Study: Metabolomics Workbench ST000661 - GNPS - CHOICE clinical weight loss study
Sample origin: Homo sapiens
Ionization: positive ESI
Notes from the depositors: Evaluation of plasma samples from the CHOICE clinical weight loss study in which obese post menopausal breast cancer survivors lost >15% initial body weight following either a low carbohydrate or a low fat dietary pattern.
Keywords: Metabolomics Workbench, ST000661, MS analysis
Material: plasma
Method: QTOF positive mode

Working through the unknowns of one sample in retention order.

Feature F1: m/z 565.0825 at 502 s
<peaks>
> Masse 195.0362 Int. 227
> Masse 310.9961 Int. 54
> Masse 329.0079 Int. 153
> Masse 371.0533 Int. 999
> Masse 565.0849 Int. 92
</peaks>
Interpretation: Tentative formulas, best first: C16H27N2O16P2+, score 0.28.

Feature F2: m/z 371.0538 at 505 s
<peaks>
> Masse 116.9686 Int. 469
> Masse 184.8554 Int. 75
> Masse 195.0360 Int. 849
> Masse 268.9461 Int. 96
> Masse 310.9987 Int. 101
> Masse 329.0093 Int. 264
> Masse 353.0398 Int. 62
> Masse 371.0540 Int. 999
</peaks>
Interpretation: Likely metal adduct ion. Confidence 0.78.

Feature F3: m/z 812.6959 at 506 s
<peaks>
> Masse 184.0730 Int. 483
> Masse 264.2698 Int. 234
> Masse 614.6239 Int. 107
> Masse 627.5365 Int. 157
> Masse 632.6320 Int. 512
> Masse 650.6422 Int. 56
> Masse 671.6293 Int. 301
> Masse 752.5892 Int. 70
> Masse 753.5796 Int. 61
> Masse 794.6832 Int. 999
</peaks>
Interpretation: Neutral losses: H2O to 794.6832, C6H12O6 to 632.6320.

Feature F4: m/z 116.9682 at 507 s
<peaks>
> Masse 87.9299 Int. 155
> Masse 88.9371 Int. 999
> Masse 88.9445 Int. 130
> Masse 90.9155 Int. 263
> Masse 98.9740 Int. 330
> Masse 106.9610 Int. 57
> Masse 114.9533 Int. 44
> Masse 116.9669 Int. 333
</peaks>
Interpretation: Likely inorganic or metal-containing ion. Confidence 0.80.

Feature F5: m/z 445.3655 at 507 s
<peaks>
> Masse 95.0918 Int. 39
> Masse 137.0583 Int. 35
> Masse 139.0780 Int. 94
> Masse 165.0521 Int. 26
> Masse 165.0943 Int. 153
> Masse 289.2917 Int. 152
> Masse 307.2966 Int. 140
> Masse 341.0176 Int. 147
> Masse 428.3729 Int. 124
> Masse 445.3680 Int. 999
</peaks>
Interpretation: Composition C29H49O3+; not identified further. This scan alone may not settle the call.

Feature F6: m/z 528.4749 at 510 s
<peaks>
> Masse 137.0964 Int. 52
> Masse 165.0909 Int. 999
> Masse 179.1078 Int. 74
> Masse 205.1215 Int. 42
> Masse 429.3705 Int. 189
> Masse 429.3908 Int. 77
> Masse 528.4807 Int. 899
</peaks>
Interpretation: Fragment formulas: 429.3705 C29H49O2+, 165.0909 C10H13O2+. Tentative composition C35H62NO2+. Confidence 0.75.

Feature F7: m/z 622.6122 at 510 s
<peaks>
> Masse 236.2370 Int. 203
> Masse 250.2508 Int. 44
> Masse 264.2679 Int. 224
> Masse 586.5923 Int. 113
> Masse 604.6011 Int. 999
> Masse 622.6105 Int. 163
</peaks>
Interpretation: Fragment formulas: 604.6011 C40H78NO2+, 586.5923 C40H76NO+, 264.2679 C18H34N+, 236.2370 C16H30N+. Tentatively the lipid Cer 40:1;O2 (C40H79NO3, [M+H]+). Confidence 0.56.

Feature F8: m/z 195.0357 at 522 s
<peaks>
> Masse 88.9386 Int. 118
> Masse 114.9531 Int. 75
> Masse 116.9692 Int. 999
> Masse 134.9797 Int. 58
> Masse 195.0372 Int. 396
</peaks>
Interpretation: Likely inorganic or metal-containing ion. Confidence 0.80.

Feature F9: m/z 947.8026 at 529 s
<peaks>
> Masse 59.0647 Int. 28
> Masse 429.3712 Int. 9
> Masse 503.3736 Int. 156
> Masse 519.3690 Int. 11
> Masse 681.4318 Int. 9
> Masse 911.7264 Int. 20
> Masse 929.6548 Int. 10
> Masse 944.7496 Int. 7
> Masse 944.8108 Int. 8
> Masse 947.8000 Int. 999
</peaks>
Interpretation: Tentative composition C57H107N2O8+. This ion alone may not settle the call. Confidence 0.65.

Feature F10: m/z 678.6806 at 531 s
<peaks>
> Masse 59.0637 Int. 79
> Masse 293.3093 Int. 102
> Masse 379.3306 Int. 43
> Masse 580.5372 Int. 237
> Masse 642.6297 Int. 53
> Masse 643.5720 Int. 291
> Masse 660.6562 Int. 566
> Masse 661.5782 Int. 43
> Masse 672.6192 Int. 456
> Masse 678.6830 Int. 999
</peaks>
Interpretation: Likely inorganic or metal-containing ion. Confidence 0.80.

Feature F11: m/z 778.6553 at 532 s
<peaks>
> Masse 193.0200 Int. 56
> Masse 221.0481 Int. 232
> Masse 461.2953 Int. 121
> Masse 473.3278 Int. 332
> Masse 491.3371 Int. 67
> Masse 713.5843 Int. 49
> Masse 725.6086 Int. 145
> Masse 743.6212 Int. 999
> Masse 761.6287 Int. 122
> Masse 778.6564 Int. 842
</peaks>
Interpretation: Neutral losses: NH3 to 761.6287, H2O + NH3 to 743.6212.

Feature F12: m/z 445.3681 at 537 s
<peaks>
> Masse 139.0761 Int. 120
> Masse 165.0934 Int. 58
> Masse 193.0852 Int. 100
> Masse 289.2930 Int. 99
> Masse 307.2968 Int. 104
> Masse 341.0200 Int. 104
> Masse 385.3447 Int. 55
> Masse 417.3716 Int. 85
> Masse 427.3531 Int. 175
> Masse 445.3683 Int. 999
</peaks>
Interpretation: Composition C29H49O3+; not identified further. This scan alone may not settle the call.

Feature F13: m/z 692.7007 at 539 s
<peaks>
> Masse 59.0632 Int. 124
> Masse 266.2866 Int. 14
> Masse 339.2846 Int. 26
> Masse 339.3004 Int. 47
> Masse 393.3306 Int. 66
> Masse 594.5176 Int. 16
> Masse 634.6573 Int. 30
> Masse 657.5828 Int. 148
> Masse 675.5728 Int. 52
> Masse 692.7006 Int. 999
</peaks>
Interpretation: Likely inorganic or metal-containing ion. This scan alone may not settle the call. Confidence 0.75.

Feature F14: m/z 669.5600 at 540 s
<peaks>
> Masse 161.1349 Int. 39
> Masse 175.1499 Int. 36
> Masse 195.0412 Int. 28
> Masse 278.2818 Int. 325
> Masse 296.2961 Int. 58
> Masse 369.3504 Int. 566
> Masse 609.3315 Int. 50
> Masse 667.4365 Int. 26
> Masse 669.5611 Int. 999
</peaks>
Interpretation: Tentatively the lipid CE 18:3 (C45H74O2, [M+Na]+). This scan alone may not settle the call. Confidence 0.67.

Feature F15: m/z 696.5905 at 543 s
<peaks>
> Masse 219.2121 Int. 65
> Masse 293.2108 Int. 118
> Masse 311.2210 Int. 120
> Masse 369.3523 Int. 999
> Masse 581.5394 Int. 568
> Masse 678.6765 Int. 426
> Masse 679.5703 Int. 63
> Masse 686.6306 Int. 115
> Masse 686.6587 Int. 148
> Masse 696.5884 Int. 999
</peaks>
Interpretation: Composition C45H78NO4+; not identified further. Class: Steroids and steroid derivatives. This scan alone may not settle the call. Confidence 0.95.

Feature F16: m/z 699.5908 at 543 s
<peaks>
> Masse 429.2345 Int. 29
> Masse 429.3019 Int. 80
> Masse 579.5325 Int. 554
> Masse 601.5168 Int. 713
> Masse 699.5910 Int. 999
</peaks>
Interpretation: Likely inorganic or metal-containing ion. Confidence 0.80.

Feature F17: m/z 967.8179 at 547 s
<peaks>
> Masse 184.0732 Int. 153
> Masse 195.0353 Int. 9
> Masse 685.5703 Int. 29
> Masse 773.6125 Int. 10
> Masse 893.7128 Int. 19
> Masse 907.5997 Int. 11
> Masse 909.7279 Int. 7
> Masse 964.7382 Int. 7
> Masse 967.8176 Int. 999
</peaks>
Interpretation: Fragment formulas: 773.6125 C43H86N2O7P+, 184.0732 C5H15NO4P+. Tentatively CCCCCCCCC=CCCCCCC(=O)OC(C=CCCCCCCCCCCCC)C(COP(=O)([O-])OCC[N+](C)(C)C)NC(=O)CCCCCCCCCCCCCCCCCC or a related isomer (C57H111N2O7P, [M+H]+). Confidence 0.50.

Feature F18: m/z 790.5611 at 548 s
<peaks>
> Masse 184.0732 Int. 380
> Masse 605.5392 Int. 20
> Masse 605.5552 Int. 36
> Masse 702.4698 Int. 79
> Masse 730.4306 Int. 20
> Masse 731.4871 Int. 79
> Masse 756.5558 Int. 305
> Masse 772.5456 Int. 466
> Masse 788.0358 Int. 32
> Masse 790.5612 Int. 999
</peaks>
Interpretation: Fragments: 772.5456 C42H79NO9P+, 184.0732 C5H15NO4P+. Tentative composition C42H81NO10P+. Confidence 0.69.

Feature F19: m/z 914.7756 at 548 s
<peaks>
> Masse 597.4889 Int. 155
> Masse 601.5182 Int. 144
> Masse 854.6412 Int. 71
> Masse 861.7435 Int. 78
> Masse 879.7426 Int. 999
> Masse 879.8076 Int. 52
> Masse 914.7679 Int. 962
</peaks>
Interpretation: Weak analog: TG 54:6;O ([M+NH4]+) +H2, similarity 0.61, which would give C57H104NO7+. Neutral losses: H2O + NH3 to 879.7426.

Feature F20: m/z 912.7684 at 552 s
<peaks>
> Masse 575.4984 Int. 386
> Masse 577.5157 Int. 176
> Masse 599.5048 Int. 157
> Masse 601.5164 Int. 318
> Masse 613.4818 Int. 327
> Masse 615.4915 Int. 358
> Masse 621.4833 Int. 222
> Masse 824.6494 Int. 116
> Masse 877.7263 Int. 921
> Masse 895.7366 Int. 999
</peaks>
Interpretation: Tentative composition C57H102NO7+.

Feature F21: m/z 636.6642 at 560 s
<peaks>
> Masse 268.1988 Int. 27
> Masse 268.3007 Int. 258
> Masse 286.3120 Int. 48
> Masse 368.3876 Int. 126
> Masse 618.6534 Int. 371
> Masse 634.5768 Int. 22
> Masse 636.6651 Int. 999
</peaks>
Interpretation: Main product ions: 618.6534 C42H84NO+, 268.3007 C18H38N+. Tentatively N-[(2S,3R)-3-hydroxyoctadecan-2-yl]tetracosanamide, CCCCCCCCCCCCCCCCCCCCCCCC(=O)NC(C)C(O)CCCCCCCCCCCCCCC or a related isomer (C42H85NO2, [M+H]+). Confidence 0.53.
Ranked candidates for C42H85NO2 [M+H]+: N-[(2S,3R)-3-hydroxyoctadecan-2-yl]tetracosanamide, CCCCCCCCCCCCCCCCCCCCCCCC(=O)NC(C)C(O)CCCCCCCCCCCCCCC: 53% | N-(1-hydroxyoctadecan-2-yl)tetracosanamide, CCCCCCCCCCCCCCCCCCCCCCCC(=O)NC(CO)CCCCCCCCCCCCCCCC: 5% | other: 42%

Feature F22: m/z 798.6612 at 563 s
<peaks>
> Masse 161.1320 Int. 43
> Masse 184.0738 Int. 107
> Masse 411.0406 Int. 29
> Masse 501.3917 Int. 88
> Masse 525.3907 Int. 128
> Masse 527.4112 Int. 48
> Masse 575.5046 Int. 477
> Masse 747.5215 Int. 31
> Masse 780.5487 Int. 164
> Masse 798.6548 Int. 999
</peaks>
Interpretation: Tentative composition C48H89NNaO6+. This ion alone may not settle the call. Confidence 0.72.

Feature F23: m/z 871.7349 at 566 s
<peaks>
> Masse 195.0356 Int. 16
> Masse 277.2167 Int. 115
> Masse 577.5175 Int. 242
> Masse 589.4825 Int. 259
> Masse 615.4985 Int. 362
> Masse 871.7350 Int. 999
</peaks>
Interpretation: Assigned ions: 615.4985 C39H67O5+, 589.4825 C37H65O5+, 577.5175 C37H69O4+, 277.2167 C18H29O2+. Tentative composition C55H99O7+.

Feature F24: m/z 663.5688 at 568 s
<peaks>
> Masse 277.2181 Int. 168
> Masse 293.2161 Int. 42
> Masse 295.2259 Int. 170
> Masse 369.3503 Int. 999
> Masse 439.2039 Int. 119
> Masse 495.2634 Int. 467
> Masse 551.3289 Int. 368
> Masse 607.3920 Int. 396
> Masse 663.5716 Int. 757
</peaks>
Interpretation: Fragment formulas: 369.3503 C27H45+, 295.2259 C18H31O3+. C45H75O3+; most likely C45H74O3 as [M+H]+. No structure assigned.

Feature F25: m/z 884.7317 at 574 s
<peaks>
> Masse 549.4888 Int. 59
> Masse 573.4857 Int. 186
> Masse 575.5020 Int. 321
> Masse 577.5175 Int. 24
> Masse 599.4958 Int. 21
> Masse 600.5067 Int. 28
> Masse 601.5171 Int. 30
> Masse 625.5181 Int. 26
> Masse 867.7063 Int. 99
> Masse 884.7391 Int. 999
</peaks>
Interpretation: Assigned ions: 575.5020 C37H67O4+, 573.4857 C37H65O4+. Tentative composition C55H98NO7+.

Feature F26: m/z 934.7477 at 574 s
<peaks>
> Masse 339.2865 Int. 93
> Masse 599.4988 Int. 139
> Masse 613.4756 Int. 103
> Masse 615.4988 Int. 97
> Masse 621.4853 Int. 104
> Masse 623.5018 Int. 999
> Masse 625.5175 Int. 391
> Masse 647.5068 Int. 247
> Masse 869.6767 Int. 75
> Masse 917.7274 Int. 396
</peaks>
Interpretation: Main product ions: 917.7274 C59H97O7+, 647.5068 C43H67O4+, 625.5175 C41H69O4+, 623.5018 C41H67O4+, 621.4853 C41H65O4+, 615.4988 C39H67O5+. C59H100NO7+; most likely C59H96O7 as [M+NH4]+. No structure assigned. Class: Glycerolipids. Confidence 0.86.

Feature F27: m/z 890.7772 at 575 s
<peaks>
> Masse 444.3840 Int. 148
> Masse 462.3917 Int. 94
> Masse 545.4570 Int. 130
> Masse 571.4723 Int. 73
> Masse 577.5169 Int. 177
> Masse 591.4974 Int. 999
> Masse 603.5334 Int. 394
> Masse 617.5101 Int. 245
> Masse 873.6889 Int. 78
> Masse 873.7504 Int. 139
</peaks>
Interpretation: Peaks explained: 603.5334 C39H71O4+, 591.4974 C37H67O5+. Tentative composition C55H104NO7+.

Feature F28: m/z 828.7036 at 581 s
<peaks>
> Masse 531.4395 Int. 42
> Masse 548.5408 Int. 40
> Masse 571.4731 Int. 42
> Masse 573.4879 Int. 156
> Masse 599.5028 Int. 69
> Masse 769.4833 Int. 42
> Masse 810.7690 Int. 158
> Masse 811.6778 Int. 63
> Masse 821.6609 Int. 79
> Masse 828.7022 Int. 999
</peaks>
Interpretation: Peaks explained: 599.5028 C39H67O4+, 573.4879 C37H65O4+. Tentative composition C52H94NO6+. Confidence 0.87.

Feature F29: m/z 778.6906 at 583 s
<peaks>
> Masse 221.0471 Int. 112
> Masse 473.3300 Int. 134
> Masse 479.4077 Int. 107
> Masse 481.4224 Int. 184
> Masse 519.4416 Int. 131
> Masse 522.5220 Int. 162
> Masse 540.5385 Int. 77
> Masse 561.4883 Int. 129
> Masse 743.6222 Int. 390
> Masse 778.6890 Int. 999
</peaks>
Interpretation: Fragments: 561.4883 C36H65O4+, 522.5220 C34H68NO2+, 519.4416 C33H59O4+, 481.4224 C30H57O4+. Composition C48H92NO6+; not identified further.

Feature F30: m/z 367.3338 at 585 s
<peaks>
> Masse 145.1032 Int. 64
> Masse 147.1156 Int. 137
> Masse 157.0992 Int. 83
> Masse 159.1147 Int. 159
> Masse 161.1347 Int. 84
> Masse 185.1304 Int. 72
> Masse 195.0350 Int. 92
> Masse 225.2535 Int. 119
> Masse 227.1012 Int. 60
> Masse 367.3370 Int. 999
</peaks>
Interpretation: Tentative composition C27H43+. This scan alone may not settle the call.

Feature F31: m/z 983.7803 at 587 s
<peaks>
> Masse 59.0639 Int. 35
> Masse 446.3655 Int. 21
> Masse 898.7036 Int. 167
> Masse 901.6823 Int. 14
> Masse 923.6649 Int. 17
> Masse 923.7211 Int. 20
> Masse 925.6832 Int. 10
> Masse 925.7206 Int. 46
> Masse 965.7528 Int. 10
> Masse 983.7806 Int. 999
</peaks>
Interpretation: Tentative composition C63H103N2O6+. This ion alone may not settle the call. Confidence 0.84.

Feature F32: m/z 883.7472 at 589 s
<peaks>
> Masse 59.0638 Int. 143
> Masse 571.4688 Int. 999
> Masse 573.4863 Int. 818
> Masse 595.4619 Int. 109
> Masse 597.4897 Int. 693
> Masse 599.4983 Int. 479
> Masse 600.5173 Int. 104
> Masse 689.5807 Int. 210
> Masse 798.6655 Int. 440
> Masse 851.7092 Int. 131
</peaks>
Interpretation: Tentative composition C55H99N2O6+. This ion alone may not settle the call. Confidence 0.80.

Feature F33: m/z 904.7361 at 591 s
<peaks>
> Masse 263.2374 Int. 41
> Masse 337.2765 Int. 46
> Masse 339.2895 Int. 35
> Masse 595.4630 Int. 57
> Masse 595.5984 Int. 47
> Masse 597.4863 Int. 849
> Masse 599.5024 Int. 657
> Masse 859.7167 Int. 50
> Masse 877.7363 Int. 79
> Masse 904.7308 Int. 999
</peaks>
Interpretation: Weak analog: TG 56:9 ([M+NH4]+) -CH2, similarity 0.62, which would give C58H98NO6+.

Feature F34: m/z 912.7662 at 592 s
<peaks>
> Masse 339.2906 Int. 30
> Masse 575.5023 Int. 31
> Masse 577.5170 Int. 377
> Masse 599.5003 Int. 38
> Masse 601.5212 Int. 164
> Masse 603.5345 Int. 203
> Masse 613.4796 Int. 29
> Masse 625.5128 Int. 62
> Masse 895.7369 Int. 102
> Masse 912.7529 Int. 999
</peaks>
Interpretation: Peaks explained: 603.5345 C39H71O4+, 601.5212 C39H69O4+, 577.5170 C37H69O4+. Tentative composition C57H102NO7+.
